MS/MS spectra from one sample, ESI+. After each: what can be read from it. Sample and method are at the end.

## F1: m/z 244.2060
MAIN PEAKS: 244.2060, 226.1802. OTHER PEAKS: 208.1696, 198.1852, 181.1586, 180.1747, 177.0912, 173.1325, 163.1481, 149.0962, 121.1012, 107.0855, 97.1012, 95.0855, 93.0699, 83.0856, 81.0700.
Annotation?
Composition C17H26N+; not identified further. This scan alone may not settle the call. Retention time: 7.5 min.

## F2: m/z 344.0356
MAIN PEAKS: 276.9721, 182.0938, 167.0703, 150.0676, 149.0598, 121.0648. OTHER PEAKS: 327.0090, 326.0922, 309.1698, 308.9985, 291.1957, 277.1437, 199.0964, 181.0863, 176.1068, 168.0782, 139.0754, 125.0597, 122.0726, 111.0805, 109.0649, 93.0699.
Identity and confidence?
Ranked ion formulas (unconfirmed): C14H15ClNO5S+ (90% of fragment height). Losses from the precursor: NH3 to 327.0090. By mass alone: 139.0754 C8H11O2+, 125.0597 C7H9O2+, 121.0648 C8H9O+, 109.0649 C7H9O+, 93.0699 C7H9+. Retention time: 7.7 min.

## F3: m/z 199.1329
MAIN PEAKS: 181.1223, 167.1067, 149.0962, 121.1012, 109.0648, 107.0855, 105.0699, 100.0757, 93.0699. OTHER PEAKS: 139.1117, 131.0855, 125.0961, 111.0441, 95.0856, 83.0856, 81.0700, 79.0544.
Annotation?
Ion C11H19O3+, likely [M+H]+ of C11H18O3; structure open. (p = 0.86). Retention time: 7.7 min.
Peak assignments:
  181.1223 C11H17O2+ loss of H2O
  167.1067 C10H15O2+ loss of CH4O
  149.0962 C10H13O+ loss of CH6O2
  139.1117 C9H15O+ loss of C2H4O2
  131.0855 C10H11+ loss of CH8O3
  125.0961 C8H13O+ loss of C3H6O2
  121.1012 C9H13+ loss of C2H6O3
  111.0441 C6H7O2+ loss of C5H12O
  109.0648 C7H9O+ loss of C4H10O2
  107.0855 C8H11+ loss of C3H8O3
  105.0699 C8H9+ loss of C3H10O3
  95.0856 C7H11+ loss of C4H8O3
  93.0699 C7H9+ loss of C4H10O3
  83.0856 C6H11+ loss of C5H8O3
  81.0700 C6H9+ loss of C5H10O3
  79.0544 C6H7+ loss of C5H12O3

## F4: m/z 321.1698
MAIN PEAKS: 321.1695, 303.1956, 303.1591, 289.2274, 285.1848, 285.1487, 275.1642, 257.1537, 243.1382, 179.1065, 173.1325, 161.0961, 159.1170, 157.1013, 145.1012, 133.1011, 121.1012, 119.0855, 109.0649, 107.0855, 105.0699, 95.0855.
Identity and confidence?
Ion C18H25O5+, likely [M+H]+ of C18H24O5; structure open. (p = 0.89). Retention time: 7.8 min.
Peak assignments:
  321.1695 C18H25O5+ (precursor)
  303.1591 C18H23O4+ loss of H2O
  285.1487 C18H21O3+ loss of 2 H2O
  275.1642 C17H23O3+ loss of CH2O2
  257.1537 C17H21O2+ loss of CH2O2 + H2O
  243.1382 C16H19O2+ loss of C2H6O3
  179.1065 C11H15O2+ loss of C7H10O3
  173.1325 C13H17+ loss of C5H8O5
  161.0961 C11H13O+ loss of C7H12O4
  159.1170 C12H15+ loss of C6H10O5
  157.1013 C12H13+ loss of C6H12O5
  145.1012 C11H13+ loss of C7H12O5
  133.1011 C10H13+ loss of C8H12O5
  121.1012 C9H13+
  119.0855 C9H11+
  109.0649 C7H9O+
  107.0855 C8H11+
  105.0699 C8H9+
  95.0855 C7H11+

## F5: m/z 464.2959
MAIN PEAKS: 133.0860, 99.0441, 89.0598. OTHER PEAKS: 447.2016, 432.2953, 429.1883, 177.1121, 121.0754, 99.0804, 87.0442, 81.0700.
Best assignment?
Ranked ion formulas (unconfirmed): C21H42N3O8+ (79% of fragment height). By mass alone: 133.0860 C6H13O3+, 99.0804 C6H11O+, 99.0441 C5H7O2+, 89.0598 C4H9O2+, 87.0442 C4H7O2+, 81.0700 C6H9+. Retention time: 7.3 min.

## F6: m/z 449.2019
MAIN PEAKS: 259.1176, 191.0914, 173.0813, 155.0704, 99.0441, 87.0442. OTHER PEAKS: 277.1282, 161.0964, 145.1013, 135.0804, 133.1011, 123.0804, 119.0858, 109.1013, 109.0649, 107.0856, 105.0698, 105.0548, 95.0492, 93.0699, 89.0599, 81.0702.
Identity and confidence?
[M+H]+ of C20H32O11; a weak lead is CC(O)CC(=O)OC(C)CC(=O)OC(C)CC(=O)OC(C)CC(=O)OC(C)CC(=O)O or something close to it. (p = 0.51). Retention time: 7.3 min.
Ranked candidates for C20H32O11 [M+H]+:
  CC(O)CC(=O)OC(C)CC(=O)OC(C)CC(=O)OC(C)CC(=O)OC(C)CC(=O)O, p=31%
  none of these, p=69%
Peak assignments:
  277.1282 C12H21O7+ loss of C8H12O4
  259.1176 C12H19O6+ loss of C8H14O5
  191.0914 C8H15O5+
  173.0813 C8H13O4+
  161.0964 C11H13O+
  155.0704 C8H11O3+
  145.1013 C11H13+
  135.0804 C9H11O+
  133.1011 C10H13+
  123.0804 C8H11O+
  119.0858 C9H11+
  109.1013 C8H13+
  109.0649 C7H9O+
  107.0856 C8H11+
  105.0698 C8H9+
  105.0548 C4H9O3+
  99.0441 C5H7O2+
  95.0492 C6H7O+
  93.0699 C7H9+
  89.0599 C4H9O2+
  87.0442 C4H7O2+
  81.0702 C6H9+

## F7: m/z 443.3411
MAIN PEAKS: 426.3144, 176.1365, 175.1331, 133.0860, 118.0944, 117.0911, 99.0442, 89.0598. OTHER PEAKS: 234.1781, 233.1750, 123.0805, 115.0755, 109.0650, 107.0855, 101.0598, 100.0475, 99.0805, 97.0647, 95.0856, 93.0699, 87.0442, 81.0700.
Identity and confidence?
[M+NH4]+ of C21H44O8; a weak lead is PPG (7), CC(O)COC(C)COC(C)COC(C)COC(C)COC(C)COC(C)CO or something close to it. The selected precursor is its M+1 isotope peak. (p = 0.53). Retention time: 7.2 min.

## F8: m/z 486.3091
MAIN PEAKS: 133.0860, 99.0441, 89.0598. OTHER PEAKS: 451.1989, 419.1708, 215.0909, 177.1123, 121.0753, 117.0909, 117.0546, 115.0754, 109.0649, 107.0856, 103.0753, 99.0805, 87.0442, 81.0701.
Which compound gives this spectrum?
Ranked ion formulas (unconfirmed): C22H48NO8S+ (88% of fragment height). By mass alone: 133.0860 C6H13O3+, 99.0805 C6H11O+, 99.0441 C5H7O2+, 89.0598 C4H9O2+, 87.0442 C4H7O2+, 81.0701 C6H9+. Retention time: 7.3 min.

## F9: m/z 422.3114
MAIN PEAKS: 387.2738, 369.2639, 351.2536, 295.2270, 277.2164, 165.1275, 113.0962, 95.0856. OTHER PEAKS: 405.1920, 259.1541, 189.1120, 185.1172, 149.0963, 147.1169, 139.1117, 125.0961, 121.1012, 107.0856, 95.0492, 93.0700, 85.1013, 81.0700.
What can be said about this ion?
Tentatively the lipid MG 18:1;O3 (C21H40O7, [M+NH4]+). (p = 0.51). Retention time: 7.8 min.
Peak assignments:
  387.2738 C21H39O6+ loss of H2O + NH3
  369.2639 C21H37O5+ loss of 2 H2O + NH3
  351.2536 C21H35O4+ loss of H9NO3
  295.2270 C18H31O3+ loss of C3H13NO4
  277.2164 C18H29O2+ loss of C3H15NO5
  189.1120 C9H17O4+
  185.1172 C10H17O3+
  165.1275 C11H17O+
  149.0963 C10H13O+
  147.1169 C11H15+
  139.1117 C9H15O+
  125.0961 C8H13O+
  121.1012 C9H13+
  113.0962 C7H13O+
  107.0856 C8H11+
  95.0856 C7H11+
  95.0492 C6H7O+
  93.0700 C7H9+
  85.1013 C6H13+
  81.0700 C6H9+

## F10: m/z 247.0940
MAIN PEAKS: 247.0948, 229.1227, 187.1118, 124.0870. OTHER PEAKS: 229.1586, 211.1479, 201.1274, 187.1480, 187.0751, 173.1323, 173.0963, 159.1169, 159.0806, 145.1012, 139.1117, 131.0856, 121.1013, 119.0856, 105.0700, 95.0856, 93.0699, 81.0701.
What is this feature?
Ion C12H16NaO4+, likely [M+Na]+ of C12H16O4; structure open. Retention time: 7.6 min.

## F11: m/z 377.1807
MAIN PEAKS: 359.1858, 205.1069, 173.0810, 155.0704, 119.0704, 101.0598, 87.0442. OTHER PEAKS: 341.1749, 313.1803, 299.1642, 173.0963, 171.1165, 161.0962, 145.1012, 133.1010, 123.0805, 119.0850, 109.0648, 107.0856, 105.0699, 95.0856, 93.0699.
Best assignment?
Tentative composition C17H29O9+. (p = 0.67). Retention time: 7.6 min.
Peak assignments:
  205.1069 C9H17O5+ loss of C8H12O4
  173.0963 C12H13O+
  173.0810 C8H13O4+
  171.1165 C13H15+
  161.0962 C11H13O+
  155.0704 C8H11O3+
  145.1012 C11H13+
  133.1010 C10H13+
  123.0805 C8H11O+
  119.0850 C9H11+
  119.0704 C5H11O3+
  109.0648 C7H9O+
  107.0856 C8H11+
  105.0699 C8H9+
  101.0598 C5H9O2+
  95.0856 C7H11+
  93.0699 C7H9+
  87.0442 C4H7O2+

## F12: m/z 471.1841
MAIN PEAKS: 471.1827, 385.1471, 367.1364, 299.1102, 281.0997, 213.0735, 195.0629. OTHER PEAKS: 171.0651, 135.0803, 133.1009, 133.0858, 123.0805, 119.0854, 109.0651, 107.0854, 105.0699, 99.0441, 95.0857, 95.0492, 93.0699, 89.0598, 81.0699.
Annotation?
Likely CC(O)CC(=O)OC(C)CC(=O)OC(C)CC(=O)OC(C)CC(=O)OC(C)CC(=O)O (C20H32O11, [M+Na]+). Class: Carboxylic acids and derivatives. (p = 0.75). Retention time: 7.3 min.
Ranked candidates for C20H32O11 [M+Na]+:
  CC(O)CC(=O)OC(C)CC(=O)OC(C)CC(=O)OC(C)CC(=O)OC(C)CC(=O)O, p=75%
  none of these, p=25%
Peak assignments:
  471.1827 C20H32NaO11+ (precursor)
  385.1471 C16H26NaO9+ loss of C4H6O2
  367.1364 C16H24NaO8+ loss of C4H8O3
  299.1102 C12H20NaO7+ loss of C8H12O4
  281.0997 C12H18NaO6+ loss of C8H14O5
  213.0735 C8H14NaO5+
  195.0629 C8H12NaO4+
  171.0651 C8H11O4+
  135.0803 C9H11O+
  133.1009 C10H13+
  133.0858 C6H13O3+ (*C(C)OC(=O)CC(C)O)
  123.0805 C8H11O+
  119.0854 C9H11+
  109.0651 C7H9O+
  107.0854 C8H11+
  105.0699 C8H9+
  99.0441 C5H7O2+
  95.0857 C7H11+
  95.0492 C6H7O+
  93.0699 C7H9+
  89.0598 C4H9O2+
  81.0699 C6H9+

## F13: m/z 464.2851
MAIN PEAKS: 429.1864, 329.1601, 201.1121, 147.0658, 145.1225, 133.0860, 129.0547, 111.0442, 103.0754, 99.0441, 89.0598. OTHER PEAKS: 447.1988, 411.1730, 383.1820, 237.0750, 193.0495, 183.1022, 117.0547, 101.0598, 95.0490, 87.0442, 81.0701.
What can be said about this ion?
Ion C22H42NO9+, likely [M+NH4]+ of C22H38O9; structure open. (p = 0.89). Retention time: 7.5 min.
Peak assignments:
  237.0750 C12H13O5+
  201.1121 C10H17O4+
  193.0495 C10H9O4+
  183.1022 C10H15O3+
  147.0658 C6H11O4+
  145.1225 C8H17O2+
  133.0860 C6H13O3+
  129.0547 C6H9O3+
  117.0547 C5H9O3+
  111.0442 C6H7O2+
  103.0754 C5H11O2+
  101.0598 C5H9O2+
  99.0441 C5H7O2+
  95.0490 C6H7O+
  89.0598 C4H9O2+
  87.0442 C4H7O2+
  81.0701 C6H9+

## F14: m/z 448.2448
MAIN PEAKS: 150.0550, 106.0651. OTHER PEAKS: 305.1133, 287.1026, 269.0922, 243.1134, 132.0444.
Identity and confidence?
Tentative composition C23H34N3O6+. (p = 0.62). Retention time: 7.8 min.
Ranked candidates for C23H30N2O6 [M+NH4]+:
  O=C(Nc1ccc(Cc2ccc(NC(=O)OCCCCO)cc2)cc1)OCCCCO, p=14%
  none of these, p=86%
Peak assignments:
  305.1133 C15H17N2O5+ loss of C8H17NO
  287.1026 C15H15N2O4+ loss of C8H19NO2
  150.0550 C8H8NO2+
  132.0444 C8H6NO+
  106.0651 C7H8N+

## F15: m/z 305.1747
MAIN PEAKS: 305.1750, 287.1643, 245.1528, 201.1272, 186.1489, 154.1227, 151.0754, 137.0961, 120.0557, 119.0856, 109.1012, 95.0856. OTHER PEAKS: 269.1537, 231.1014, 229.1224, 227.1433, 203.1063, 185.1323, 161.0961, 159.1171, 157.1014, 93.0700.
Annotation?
Composition C18H25O4+; not identified further. (p = 1.00). Retention time: 7.5 min.
Peak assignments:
  305.1750 C18H25O4+ (precursor)
  287.1643 C18H23O3+ loss of H2O
  269.1537 C18H21O2+ loss of 2 H2O
  245.1528 C16H21O2+ loss of C2H4O2
  231.1014 C14H15O3+ loss of C4H10O
  229.1224 C15H17O2+ loss of C3H8O2
  227.1433 C16H19O+ loss of C2H6O3
  203.1063 C13H15O2+ loss of C5H10O2
  201.1272 C14H17O+ loss of C4H8O3
  185.1323 C14H17+ loss of C4H8O4
  161.0961 C11H13O+ loss of C7H12O3
  159.1171 C12H15+ loss of C6H10O4
  157.1014 C12H13+ loss of C6H12O4
  151.0754 C9H11O2+ loss of C9H14O2
  137.0961 C9H13O+ loss of C9H12O3
  119.0856 C9H11+ loss of C9H14O4
  109.1012 C8H13+ loss of C10H12O4
  95.0856 C7H11+
  93.0700 C7H9+

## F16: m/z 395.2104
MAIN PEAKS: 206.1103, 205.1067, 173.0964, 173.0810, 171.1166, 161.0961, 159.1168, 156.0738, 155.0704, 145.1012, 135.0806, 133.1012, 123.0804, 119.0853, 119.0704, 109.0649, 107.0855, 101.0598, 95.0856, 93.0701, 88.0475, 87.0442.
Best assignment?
Ranked ion formulas (unconfirmed): C18H37O5P2+ (85% of fragment height). By mass alone: 173.0810 C8H13O4+, 171.1166 C13H15+, 159.1168 C12H15+, 155.0704 C8H11O3+, 145.1012 C11H13+, 135.0806 C9H11O+, 133.1012 C10H13+, 123.0804 C8H11O+, 119.0853 C9H11+, 119.0704 C5H11O3+, 109.0649 C7H9O+, 107.0855 C8H11+, 101.0598 C5H9O2+, 95.0856 C7H11+, 93.0701 C7H9+, 87.0442 C4H7O2+. Retention time: 7.7 min.

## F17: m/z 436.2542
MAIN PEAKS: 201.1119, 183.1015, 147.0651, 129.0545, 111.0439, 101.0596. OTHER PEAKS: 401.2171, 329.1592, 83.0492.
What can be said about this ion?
Tentatively (AA-BD)2 linear, O=C(O)CCCCC(=O)OCCCCOC(=O)CCCCC(=O)OCCCCO (C20H34O9, [M+NH4]+). Class: Hydroxy acids and derivatives. (p = 0.63). Retention time: 7.5 min.
Ranked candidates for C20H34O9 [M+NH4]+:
  (AA-BD)2 linear, O=C(O)CCCCC(=O)OCCCCOC(=O)CCCCC(=O)OCCCCO, p=63%
  none of these, p=37%
Peak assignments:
  401.2171 C20H33O8+ loss of H2O + NH3
  201.1119 C10H17O4+
  183.1015 C10H15O3+
  147.0651 C6H11O4+
  129.0545 C6H9O3+
  111.0439 C6H7O2+
  101.0596 C5H9O2+
  83.0492 C5H7O+

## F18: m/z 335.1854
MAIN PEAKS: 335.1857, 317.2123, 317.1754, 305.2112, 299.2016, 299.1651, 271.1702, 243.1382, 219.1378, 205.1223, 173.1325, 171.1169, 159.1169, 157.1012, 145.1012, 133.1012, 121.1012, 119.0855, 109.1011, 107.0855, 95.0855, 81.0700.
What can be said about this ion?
Composition C19H27O5+; not identified further. (p = 1.00). Retention time: 7.9 min.
Peak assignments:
  335.1857 C19H27O5+ (precursor)
  317.1754 C19H25O4+ loss of H2O
  299.1651 C19H23O3+ loss of 2 H2O
  271.1702 C18H23O2+ loss of CH2O2 + H2O
  243.1382 C16H19O2+ loss of C3H8O3
  219.1378 C14H19O2+ loss of C5H8O3
  205.1223 C13H17O2+ loss of C6H10O3
  173.1325 C13H17+ loss of C6H10O5
  171.1169 C13H15+ loss of C6H12O5
  159.1169 C12H15+ loss of C7H12O5
  157.1012 C12H13+ loss of C7H14O5
  145.1012 C11H13+ loss of C8H14O5
  133.1012 C10H13+
  121.1012 C9H13+
  119.0855 C9H11+
  109.1011 C8H13+
  107.0855 C8H11+
  95.0855 C7H11+
  81.0700 C6H9+

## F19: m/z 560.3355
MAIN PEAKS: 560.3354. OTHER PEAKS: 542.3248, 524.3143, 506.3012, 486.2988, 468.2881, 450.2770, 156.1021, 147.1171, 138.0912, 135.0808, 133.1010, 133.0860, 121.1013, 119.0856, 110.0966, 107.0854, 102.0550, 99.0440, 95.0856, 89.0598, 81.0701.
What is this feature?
Ranked ion formulas (unconfirmed): C28H51NO8P+ (100% of fragment height). The first would be C28H50NO8P as [M+H]+. Under C28H51NO8P+: peaks explained: 542.3248 C28H49NO7P+, 524.3143 C28H47NO6P+, 486.2988 C25H45NO6P+, 468.2881 C25H43NO5P+, 450.2770 C25H41NO4P+, 156.1021 C8H14NO2+, 147.1171 C11H15+, 138.0912 C8H12NO+, 135.0808 C9H11O+, 133.1010 C10H13+, 121.1013 C9H13+, 119.0856 C9H11+, 110.0966 C7H12N+, 107.0854 C8H11+, 102.0550 C4H8NO2+, 99.0440 C5H7O2+, 95.0856 C7H11+, 81.0701 C6H9+. Losses from the precursor: H2O to 542.3248, 2 H2O to 524.3143. Retention time: 7.7 min.

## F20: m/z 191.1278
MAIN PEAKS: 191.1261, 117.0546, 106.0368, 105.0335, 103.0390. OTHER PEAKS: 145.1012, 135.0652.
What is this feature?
Ranked ion formulas (unconfirmed): C9H19O4+ (65% of fragment height). The first would be C9H18O4 as [M+H]+. Under C9H19O4+: fragment formulas: 117.0546 C5H9O3+, 103.0390 C4H7O3+. Retention time: 7.2 min.

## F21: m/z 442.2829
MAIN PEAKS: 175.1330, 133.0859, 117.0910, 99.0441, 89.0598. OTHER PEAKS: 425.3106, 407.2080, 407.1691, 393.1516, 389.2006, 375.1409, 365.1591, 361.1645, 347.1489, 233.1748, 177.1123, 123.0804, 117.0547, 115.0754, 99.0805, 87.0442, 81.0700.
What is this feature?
Tentative composition C20H44NO7S+. Another ion of the same compound would help confirm this. (p = 0.56). Retention time: 7.3 min.
Peak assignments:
  233.1748 C12H25O4+
  177.1123 C8H17O4+
  175.1330 C9H19O3+
  133.0859 C6H13O3+
  117.0910 C6H13O2+
  117.0547 C5H9O3+
  115.0754 C6H11O2+
  99.0805 C6H11O+
  99.0441 C5H7O2+
  89.0598 C4H9O2+
  87.0442 C4H7O2+
  81.0700 C6H9+

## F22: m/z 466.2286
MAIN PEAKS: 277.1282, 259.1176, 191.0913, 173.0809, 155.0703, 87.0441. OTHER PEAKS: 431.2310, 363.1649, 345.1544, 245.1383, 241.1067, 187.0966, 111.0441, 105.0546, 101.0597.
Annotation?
Likely CC(O)CC(=O)OC(C)CC(=O)OC(C)CC(=O)OC(C)CC(=O)OC(C)CC(=O)O (C20H32O11, [M+NH4]+). Class: Carboxylic acids and derivatives. (p = 0.73). Retention time: 7.3 min.
Ranked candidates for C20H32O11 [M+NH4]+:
  CC(O)CC(=O)OC(C)CC(=O)OC(C)CC(=O)OC(C)CC(=O)OC(C)CC(=O)O, p=73%
  none of these, p=27%
Peak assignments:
  363.1649 C16H27O9+ loss of C4H9NO2
  345.1544 C16H25O8+ loss of C4H11NO3
  277.1282 C12H21O7+ loss of C8H15NO4
  259.1176 C12H19O6+
  245.1383 C12H21O5+
  241.1067 C12H17O5+
  191.0913 C8H15O5+
  187.0966 C9H15O4+
  173.0809 C8H13O4+
  155.0703 C8H11O3+
  111.0441 C6H7O2+
  105.0546 C4H9O3+
  101.0597 C5H9O2+
  87.0441 C4H7O2+

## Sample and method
Source given for the study: environmental samples
MS platform: Q Exactive
Preparation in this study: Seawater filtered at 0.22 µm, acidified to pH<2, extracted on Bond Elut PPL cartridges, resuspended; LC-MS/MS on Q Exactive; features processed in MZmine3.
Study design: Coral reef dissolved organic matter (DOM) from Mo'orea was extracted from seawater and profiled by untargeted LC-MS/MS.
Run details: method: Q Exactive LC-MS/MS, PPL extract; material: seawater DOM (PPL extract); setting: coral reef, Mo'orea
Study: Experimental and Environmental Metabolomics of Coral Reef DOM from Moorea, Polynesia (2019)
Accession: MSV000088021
